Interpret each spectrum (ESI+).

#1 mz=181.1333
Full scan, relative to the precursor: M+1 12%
(70.065, 90) C4H8N+ (C6H9NO lost),
(85.076, 53) C4H9N2+ (C6H8O lost),
(153.138, 100) C9H17N2+ (CO lost),
(181.134, 61) C10H17N2O+ precursor
Annotation: C10H17N2O+; most likely C10H16N2O as [M+H]+. No structure assigned. RT = 14.1 min Collision energy 50.
Chance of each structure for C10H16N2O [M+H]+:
Smipine, O=CN1CCCCC1C1=NCCC1, p=0.26
2-(3,4-dihydro-2H-pyrrol-4-yl)piperidine-1-carbaldehyde, O=CN1CCCCC1C1C=NCC1, p=0.03
other, p=0.71

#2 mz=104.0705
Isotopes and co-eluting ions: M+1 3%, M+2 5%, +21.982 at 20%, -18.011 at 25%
(40.065, 25),
(56.049, 100) C3H6N+ (CH4O2 lost),
(58.065, 38) C3H8N+ (CH2O2 lost),
(61.011, 66)
Annotation: C4H10NO2+; most likely C4H9NO2 as [M+H]+. No structure assigned. RT = 14.1 min Collision energy 50.
Chance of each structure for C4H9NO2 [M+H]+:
(3-aminooxetan-3-yl)methanol, NC1(CO)COC1, p=0.11
other, p=0.89

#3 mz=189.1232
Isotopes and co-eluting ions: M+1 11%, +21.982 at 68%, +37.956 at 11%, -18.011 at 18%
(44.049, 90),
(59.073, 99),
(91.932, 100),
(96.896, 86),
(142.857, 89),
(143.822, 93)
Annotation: Ion formula probably C8H17N2O3+. Some main peaks are unassigned, so the spectrum may be mixed. RT = 14.1 min Collision energy 50.

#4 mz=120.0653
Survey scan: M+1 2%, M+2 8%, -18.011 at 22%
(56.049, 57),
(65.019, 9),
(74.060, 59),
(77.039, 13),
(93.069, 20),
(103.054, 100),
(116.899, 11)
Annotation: Composition C4H10NO3+; not identified further. RT = 14.1 min Collision energy 50.

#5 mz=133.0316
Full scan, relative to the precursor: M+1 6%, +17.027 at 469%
(52.990, 25),
(61.011, 100) C2H5S+ (C3H4O2 lost),
(63.946, 23),
(75.928, 23),
(87.026, 98) C4H7S+ (CH2O2 lost),
(87.100, 50)
Annotation: Composition C5H9O2S+; not identified further. This scan alone may not settle the call. RT = 14.1 min Collision energy 50.
Chance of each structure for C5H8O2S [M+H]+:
3-methylsulfanyloxolan-2-one, CSC1CCOC1=O, p=0.17
other, p=0.83

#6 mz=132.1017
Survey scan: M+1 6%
(41.039, 4),
(44.049, 13) C2H6N+ (C4H8O2 lost),
(56.049, 4) C3H6N+ (C3H8O2 lost),
(57.034, 10) C3H5O+ (C3H9NO lost),
(58.029, 5) C2H4NO+ (C4H10O lost),
(58.065, 4),
(69.070, 10) C5H9+ (CH5NO2 lost),
(86.096, 100) C5H12N+ (CH2O2 lost)
Annotation: Likely Leucine, CC(C)CC(N)C(=O)O or a close isomer (C6H13NO2, [M+H]+). RT = 14.1 min Collision energy 50.
Chance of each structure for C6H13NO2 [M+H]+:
Leucine, CC(C)CC(N)C(=O)O, p=0.84
other, p=0.16

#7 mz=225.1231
(58.065, 95) C3H8N+ (C8H9NO3 lost),
(64.047, 30),
(84.044, 100) C4H6NO+ (C7H11NO2 lost),
(86.097, 55) C5H12N+ (C6H5NO3 lost),
(168.069, 99)
Annotation: Composition C11H17N2O3+; not identified further. This scan alone may not settle the call. The spectrum may be mixed. RT = 14.1 min Collision energy 50.

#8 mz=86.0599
(41.038, 20) C3H5+ (CH3NO lost),
(43.054, 27) C3H7+ (HNCO lost),
(44.049, 100) C2H6N+ (C2H2O lost),
(58.065, 17) C3H8N+ (CO lost),
(69.070, 34),
(86.060, 36) C4H8NO+ precursor
Annotation: C4H8NO+; most likely C4H7NO as [M+H]+. No structure assigned. The spectrum may be mixed. RT = 14.1 min Collision energy 50.
Chance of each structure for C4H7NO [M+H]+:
pyrrolidin-3-one, O=C1CCNC1, p=0.10
2-methylazetidin-3-one, CC1NCC1=O, p=0.03
other, p=0.87

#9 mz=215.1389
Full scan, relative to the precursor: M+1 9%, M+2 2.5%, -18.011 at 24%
(48.936, 5),
(70.065, 100) C4H8N+ (C6H11NO3 lost),
(187.124, 8),
(204.171, 5)
Annotation: Ion formula probably C10H19N2O3+. Likely class: Carboxylic acids and derivatives. RT = 14.2 min Collision energy 50.

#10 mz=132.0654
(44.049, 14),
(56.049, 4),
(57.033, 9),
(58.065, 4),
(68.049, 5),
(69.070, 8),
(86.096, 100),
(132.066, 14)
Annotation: Composition C5H10NO3+; not identified further. Some main peaks are unassigned, so the spectrum may be mixed. The spectrum may be mixed. RT = 14.2 min Collision energy 50.

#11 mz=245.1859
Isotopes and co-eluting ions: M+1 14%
(54.986, 15),
(70.065, 17) C4H8N+ (C8H17NO3 lost),
(86.096, 100) C5H12N+ (C7H13NO3 lost),
(104.096, 18),
(212.894, 17)
Annotation: C12H25N2O3+; most likely C12H24N2O3 as [M+H]+. No structure assigned. RT = 14.2 min Collision energy 50.
Chance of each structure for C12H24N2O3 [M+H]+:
H-Leu-Ile-OH, CCC(C)C(NC(=O)C(N)CC(C)C)C(=O)O, p=0.18
Leucylleucine, CC(C)CC(N)C(=O)NC(CC(C)C)C(=O)O, p=0.04
other, p=0.78

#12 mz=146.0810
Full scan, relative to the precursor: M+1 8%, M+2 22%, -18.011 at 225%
(54.990, 34),
(55.989, 38),
(57.034, 100) C3H5O+ (C3H7NO2 lost),
(100.022, 42),
(146.082, 88) C6H12NO3+ precursor
Annotation: Ion formula probably C6H12NO3+. RT = 14.2 min Collision energy 50.

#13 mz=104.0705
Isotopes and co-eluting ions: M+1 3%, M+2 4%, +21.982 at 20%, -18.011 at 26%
(56.049, 100) C3H6N+ (CH4O2 lost),
(58.065, 48) C3H8N+ (CH2O2 lost),
(61.010, 94),
(87.044, 19) C4H7O2+ (NH3 lost)
Annotation: C4H10NO2+; most likely C4H9NO2 as [M+H]+. No structure assigned. RT = 14.2 min Collision energy 50.
Chance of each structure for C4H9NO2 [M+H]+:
(3-aminooxetan-3-yl)methanol, NC1(CO)COC1, p=0.11
other, p=0.89

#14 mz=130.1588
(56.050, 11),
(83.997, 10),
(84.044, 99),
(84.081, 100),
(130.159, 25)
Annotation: Ion formula probably C8H20N+. The call may need more than this one scan. Some main peaks are unassigned, so the spectrum may be mixed. The spectrum may be mixed. RT = 14.2 min Collision energy 50.

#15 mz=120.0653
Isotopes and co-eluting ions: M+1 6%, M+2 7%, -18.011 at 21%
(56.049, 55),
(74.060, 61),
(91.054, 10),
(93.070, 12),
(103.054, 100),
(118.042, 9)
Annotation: Composition C4H10NO3+; not identified further. RT = 14.2 min Collision energy 50.

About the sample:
Mass spectrometer: Thermo Orbitrap Exploris 240
Run type: blank
Run details: material: Bacterial cells
Data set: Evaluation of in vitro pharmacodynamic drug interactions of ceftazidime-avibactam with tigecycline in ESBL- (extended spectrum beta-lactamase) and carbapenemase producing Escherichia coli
